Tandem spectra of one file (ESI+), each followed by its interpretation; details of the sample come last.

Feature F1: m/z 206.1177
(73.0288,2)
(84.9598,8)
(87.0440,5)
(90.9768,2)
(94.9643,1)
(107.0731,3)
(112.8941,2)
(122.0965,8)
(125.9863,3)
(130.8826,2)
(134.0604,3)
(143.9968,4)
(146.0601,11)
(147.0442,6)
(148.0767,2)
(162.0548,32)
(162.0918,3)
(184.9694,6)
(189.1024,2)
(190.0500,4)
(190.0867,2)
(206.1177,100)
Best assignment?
Likely formula C12H15NO2 ([M+H]+, ion C12H16NO2+). Retention time: 46 s.
Annotated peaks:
  73.0288 = C3H5O2+
  87.0440 = C4H7O2+
  122.0965 = C8H12N+ (loss of C4H4O2)
  134.0604 = C8H8NO+ (loss of C4H8O)
  146.0601 = C9H8NO+ (loss of C3H8O)
  147.0442 = C9H7O2+ (loss of C3H9N)
  148.0767 = C9H10NO+ (loss of C3H6O)
  162.0548 = C9H8NO2+ (loss of C3H8)
  162.0918 = C10H12NO+ (loss of C2H4O)
  190.0867 = C11H12NO2+ (loss of CH4)
  206.1177 = C12H16NO2+ precursor

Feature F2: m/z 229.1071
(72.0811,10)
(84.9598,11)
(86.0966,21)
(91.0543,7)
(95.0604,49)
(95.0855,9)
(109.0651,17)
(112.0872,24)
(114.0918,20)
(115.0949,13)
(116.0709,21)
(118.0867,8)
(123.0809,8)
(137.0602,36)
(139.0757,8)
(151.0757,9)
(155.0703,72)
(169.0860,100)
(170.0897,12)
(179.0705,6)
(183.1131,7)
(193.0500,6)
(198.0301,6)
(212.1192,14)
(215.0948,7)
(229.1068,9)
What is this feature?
Precursor loses C2H4O2 to 169.0860. Fragments with one fitting formula: 169.0860 C9H13O3+, 155.0703 C8H11O3+, 151.0757 C9H11O2+, 139.0757 C8H11O2+, 137.0602 C8H9O2+, 123.0809 C8H11O+, 118.0867 C5H12NO2+, 112.0872 C5H10N3+, 109.0651 C7H9O+, 95.0855 C7H11+, 95.0604 C5H7N2+, 91.0543 C7H7+, 86.0966 C5H12N+, 72.0811 C4H10N+. Retention time: 60 s.

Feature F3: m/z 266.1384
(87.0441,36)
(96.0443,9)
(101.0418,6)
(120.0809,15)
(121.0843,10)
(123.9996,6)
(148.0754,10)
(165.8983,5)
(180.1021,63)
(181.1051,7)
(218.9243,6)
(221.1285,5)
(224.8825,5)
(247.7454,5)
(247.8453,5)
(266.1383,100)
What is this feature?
Likely formula C14H20NO4 ([M]+, ion C14H20NO4+). A better scan would help confirm this. Retention time: 98 s.
Structure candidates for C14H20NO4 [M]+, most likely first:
  Caffeoylcholine, C[N+](C)(C)CCOC(=O)C=Cc1ccc(O)c(O)c1, p=26%
  other, p=74%
Annotated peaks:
  87.0441 = C4H7O2+
  96.0443 = C5H6NO+
  120.0809 = C8H10N+
  148.0754 = C9H10NO+
  180.1021 = C10H14NO2+ (loss of C4H6O2)
  266.1383 = C14H20NO4+ precursor

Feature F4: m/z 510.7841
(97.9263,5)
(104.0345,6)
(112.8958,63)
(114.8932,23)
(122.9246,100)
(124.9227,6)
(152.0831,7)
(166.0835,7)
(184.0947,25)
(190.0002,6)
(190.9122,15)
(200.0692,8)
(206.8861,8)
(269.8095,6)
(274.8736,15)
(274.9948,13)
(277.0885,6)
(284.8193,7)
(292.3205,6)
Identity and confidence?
Likely inorganic or metal-containing ion. Retention time: 15 s.

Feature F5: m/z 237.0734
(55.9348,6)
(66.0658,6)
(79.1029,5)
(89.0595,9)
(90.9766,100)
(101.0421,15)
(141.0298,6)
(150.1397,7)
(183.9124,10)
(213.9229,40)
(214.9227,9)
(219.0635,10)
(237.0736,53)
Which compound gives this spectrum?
Best ion formula, uncertain: C10H14NaO5+. This ion alone may not settle the call. Some main peaks are unassigned, so the spectrum may be mixed. Retention time: 81 s.

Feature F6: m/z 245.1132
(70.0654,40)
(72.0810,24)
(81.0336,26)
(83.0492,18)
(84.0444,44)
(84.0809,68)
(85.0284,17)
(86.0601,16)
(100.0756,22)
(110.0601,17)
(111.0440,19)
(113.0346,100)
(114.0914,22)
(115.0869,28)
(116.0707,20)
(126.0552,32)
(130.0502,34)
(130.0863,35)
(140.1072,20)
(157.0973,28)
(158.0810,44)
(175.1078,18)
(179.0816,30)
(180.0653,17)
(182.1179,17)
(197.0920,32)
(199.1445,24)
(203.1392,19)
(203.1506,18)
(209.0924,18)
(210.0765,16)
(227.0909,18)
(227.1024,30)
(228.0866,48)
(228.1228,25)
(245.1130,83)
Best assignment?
Likely formula C10H16N2O5 ([M+H]+, ion C10H17N2O5+). Retention time: 20 s.
Structure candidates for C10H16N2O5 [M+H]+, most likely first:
  gamma-Glutamylproline, NC(CCC(=O)N1CCCC1C(=O)O)C(=O)O, p=7%
  Prolylglutamic acid, O=C(O)CCC(NC(=O)C1CCCN1)C(=O)O, p=3%
  other, p=90%
Annotated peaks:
  70.0654 = C4H8N+
  72.0810 = C4H10N+
  81.0336 = C5H5O+
  83.0492 = C5H7O+
  84.0444 = C4H6NO+
  84.0809 = C5H10N+
  85.0284 = C4H5O2+
  86.0601 = C4H8NO+
  100.0756 = C5H10NO+
  110.0601 = C6H8NO+
  111.0440 = C6H7O2+
  113.0346 = C4H5N2O2+
  114.0914 = C6H12NO+
  115.0869 = C5H11N2O+
  116.0707 = C5H10NO2+
  126.0552 = C6H8NO2+
  130.0502 = C5H8NO3+
  130.0863 = C6H12NO2+
  140.1072 = C8H14NO+
  157.0973 = C7H13N2O2+ (loss of C3H4O3)
  158.0810 = C7H12NO3+ (loss of C3H5NO2)
  175.1078 = C7H15N2O3+ (loss of C3H2O2)
  179.0816 = C9H11N2O2+ (loss of CH6O3)
  180.0653 = C9H10NO3+ (loss of CH7NO2)
  197.0920 = C9H13N2O3+ (loss of CH4O2)
  209.0924 = C10H13N2O3+ (loss of 2 H2O)
  210.0765 = C10H12NO4+ (loss of H2O + NH3)
  227.1024 = C10H15N2O4+ (loss of H2O)
  228.0866 = C10H14NO5+ (loss of NH3)
  245.1130 = C10H17N2O5+ precursor

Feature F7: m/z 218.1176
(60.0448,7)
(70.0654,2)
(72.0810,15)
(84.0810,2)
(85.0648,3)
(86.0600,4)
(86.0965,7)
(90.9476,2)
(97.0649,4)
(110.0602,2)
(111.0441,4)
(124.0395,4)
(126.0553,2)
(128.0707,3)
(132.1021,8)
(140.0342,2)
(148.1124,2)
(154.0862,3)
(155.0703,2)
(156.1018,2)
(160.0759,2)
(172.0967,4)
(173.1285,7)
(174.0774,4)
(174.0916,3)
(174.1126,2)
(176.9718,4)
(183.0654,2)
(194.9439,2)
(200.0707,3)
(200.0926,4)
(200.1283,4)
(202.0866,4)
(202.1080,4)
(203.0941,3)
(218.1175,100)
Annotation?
Likely formula C13H15NO2 ([M+H]+, ion C13H16NO2+). Retention time: 29 s.
Annotated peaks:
  60.0448 = C2H6NO+
  70.0654 = C4H8N+
  72.0810 = C4H10N+
  84.0810 = C5H10N+
  85.0648 = C5H9O+
  86.0600 = C4H8NO+
  86.0965 = C5H12N+
  97.0649 = C6H9O+
  110.0602 = C6H8NO+
  111.0441 = C6H7O2+
  124.0395 = C6H6NO2+ (loss of C7H10)
  126.0553 = C6H8NO2+ (loss of C7H8)
  128.0707 = C6H10NO2+ (loss of C7H6)
  148.1124 = C10H14N+ (loss of C3H2O2)
  154.0862 = C8H12NO2+ (loss of C5H4)
  160.0759 = C10H10NO+ (loss of C3H6O)
  174.0916 = C11H12NO+ (loss of C2H4O)
  202.0866 = C12H12NO2+ (loss of CH4)
  203.0941 = C12H13NO2+•
  218.1175 = C13H16NO2+ precursor

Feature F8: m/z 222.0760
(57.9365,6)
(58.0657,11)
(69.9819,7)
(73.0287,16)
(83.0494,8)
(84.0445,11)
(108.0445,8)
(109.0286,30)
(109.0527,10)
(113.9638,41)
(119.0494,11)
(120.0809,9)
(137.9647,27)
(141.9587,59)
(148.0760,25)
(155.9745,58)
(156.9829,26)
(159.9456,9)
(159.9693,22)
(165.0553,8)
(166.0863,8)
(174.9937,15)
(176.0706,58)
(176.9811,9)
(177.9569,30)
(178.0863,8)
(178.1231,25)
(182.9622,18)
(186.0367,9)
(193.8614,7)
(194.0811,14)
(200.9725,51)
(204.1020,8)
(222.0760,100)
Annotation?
The ion is C11H12NO4+. Retention time: 53 s.

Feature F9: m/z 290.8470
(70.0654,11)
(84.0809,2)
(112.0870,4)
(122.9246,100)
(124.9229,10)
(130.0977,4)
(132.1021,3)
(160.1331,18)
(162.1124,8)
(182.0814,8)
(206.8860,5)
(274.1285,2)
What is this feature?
Fragments with one fitting formula: 70.0654 C4H8N+. Retention time: 15 s.

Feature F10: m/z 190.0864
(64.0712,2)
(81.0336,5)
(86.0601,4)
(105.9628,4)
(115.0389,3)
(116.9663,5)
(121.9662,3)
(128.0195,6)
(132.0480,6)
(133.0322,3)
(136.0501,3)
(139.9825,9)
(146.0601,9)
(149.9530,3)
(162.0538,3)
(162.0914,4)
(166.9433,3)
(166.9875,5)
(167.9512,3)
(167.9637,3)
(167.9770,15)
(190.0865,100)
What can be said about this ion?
Precursor loses CO to 162.0914. Fragments with one fitting formula: 81.0336 C5H5O+. Retention time: 53 s.

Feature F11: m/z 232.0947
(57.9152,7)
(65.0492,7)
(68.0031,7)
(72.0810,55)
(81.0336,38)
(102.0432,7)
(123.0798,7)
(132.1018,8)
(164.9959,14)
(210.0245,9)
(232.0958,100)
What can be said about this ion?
Best ion formula, uncertain: C11H15NNaO3+. This ion alone may not settle the call. Retention time: 71 s.
Annotated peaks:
  72.0810 = C4H10N+
  81.0336 = C5H5O+
  123.0798 = C8H11O+
  232.0958 = C11H15NNaO3+ precursor

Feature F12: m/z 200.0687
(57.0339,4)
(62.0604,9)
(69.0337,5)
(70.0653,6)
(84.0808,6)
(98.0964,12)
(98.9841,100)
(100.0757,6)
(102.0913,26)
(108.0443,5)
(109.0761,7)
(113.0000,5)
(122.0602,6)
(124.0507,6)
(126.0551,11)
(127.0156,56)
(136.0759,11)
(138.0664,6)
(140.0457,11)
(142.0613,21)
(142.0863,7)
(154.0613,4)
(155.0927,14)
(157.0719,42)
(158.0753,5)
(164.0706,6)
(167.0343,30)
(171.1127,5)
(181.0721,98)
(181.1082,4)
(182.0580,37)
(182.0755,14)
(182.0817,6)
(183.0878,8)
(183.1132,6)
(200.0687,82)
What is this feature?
Precursor loses H2O to 182.0580, H3PO4 to 102.0913. Fragments with one fitting formula: 142.0613 C5H8N3O2+, 140.0457 C5H6N3O2+, 138.0664 C6H8N3O+, 136.0759 C8H10NO+, 126.0551 C6H8NO2+, 124.0507 C5H6N3O+, 122.0602 C7H8NO+, 109.0761 C6H9N2+, 108.0443 C6H6NO+, 102.0913 C5H12NO+, 70.0653 C4H8N+, 62.0604 C2H8NO+. Retention time: 15 s.

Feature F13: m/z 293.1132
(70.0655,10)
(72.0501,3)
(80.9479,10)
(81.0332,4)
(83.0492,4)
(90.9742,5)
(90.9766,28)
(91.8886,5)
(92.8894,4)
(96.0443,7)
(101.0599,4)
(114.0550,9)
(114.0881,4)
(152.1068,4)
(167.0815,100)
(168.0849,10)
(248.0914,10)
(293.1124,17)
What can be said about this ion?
Best ion formula, uncertain: C14H17N2O5+. This ion alone may not settle the call. Retention time: 109 s.
Annotated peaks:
  70.0655 = C4H8N+
  83.0492 = C5H7O+
  96.0443 = C5H6NO+
  101.0599 = C5H9O2+
  114.0550 = C5H8NO2+
  152.1068 = C9H14NO+
  167.0815 = C8H11N2O2+
  248.0914 = C13H14NO4+ (loss of CH3NO)
  293.1124 = C14H17N2O5+ precursor

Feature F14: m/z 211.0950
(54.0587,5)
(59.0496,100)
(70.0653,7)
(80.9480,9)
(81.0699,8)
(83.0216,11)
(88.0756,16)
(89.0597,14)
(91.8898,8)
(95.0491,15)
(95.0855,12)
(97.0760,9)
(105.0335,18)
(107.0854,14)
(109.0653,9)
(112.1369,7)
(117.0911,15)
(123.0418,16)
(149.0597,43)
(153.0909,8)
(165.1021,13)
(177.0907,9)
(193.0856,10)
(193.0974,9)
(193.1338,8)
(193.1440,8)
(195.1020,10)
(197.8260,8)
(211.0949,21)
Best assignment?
Fragments with one fitting formula: 165.1021 C9H13N2O+, 117.0911 C6H13O2+, 109.0653 C7H9O+, 107.0854 C8H11+, 95.0855 C7H11+, 95.0491 C6H7O+, 89.0597 C4H9O2+, 88.0756 C4H10NO+, 81.0699 C6H9+, 70.0653 C4H8N+, 59.0496 C3H7O+. Retention time: 133 s.

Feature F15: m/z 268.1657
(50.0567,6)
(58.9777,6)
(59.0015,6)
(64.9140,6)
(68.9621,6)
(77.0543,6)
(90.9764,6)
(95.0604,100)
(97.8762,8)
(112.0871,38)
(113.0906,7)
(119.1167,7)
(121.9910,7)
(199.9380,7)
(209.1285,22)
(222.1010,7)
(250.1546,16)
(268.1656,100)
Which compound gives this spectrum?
Likely formula C13H21N3O3 ([M+H]+, ion C13H22N3O3+). A better scan would help confirm this. Retention time: 72 s.
Annotated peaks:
  95.0604 = C5H7N2+
  112.0871 = C5H10N3+
  209.1285 = C11H17N2O2+ (loss of C2H5NO)
  250.1546 = C13H20N3O2+ (loss of H2O)
  268.1656 = C13H22N3O3+ precursor

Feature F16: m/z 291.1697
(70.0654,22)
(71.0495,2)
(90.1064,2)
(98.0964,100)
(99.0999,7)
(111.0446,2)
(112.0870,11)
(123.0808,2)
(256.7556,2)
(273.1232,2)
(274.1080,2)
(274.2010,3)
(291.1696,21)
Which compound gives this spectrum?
The ion is C16H23N2O3+. A better scan would help confirm this. Retention time: 137 s.
Annotated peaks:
  70.0654 = C4H8N+
  98.0964 = C6H12N+
  291.1696 = C16H23N2O3+ precursor

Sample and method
Species: Homo sapiens
Mass spectrometer: Q Exactive
Sample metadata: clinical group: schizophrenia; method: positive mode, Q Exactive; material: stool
Project: Schizophrenia and aging study
Keywords: Metabolomics, Stool, LC/MS
